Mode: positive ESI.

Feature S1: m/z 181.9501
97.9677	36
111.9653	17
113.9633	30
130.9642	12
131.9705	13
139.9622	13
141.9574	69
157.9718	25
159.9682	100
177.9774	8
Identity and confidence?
Likely inorganic or metal-containing ion. Retention time: 7.6 min.

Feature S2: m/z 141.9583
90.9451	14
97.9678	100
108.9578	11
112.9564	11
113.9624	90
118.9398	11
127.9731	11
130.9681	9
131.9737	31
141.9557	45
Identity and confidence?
Likely inorganic or metal-containing ion. Retention time: 7.6 min.

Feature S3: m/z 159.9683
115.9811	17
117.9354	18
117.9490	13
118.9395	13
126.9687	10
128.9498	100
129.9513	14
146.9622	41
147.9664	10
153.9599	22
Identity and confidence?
Likely inorganic or metal-containing ion. Retention time: 7.6 min.

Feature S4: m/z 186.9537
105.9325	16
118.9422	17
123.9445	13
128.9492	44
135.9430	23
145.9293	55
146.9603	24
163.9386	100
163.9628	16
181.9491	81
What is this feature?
Likely inorganic or metal-containing ion. Retention time: 7.6 min.

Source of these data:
Species: Homo sapiens
Instrument: maXis
Preparation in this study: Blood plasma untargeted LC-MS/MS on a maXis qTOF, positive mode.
Sample: method: LC-MS/MS positive mode maXis; time: 240 min after dosing; treatment: probe drugs (omeprazole, dextromethorphan, caffeine, midazolam); clinical group: after antibiotics; material: blood plasma
Project: INN - Drug Metabolism Blood
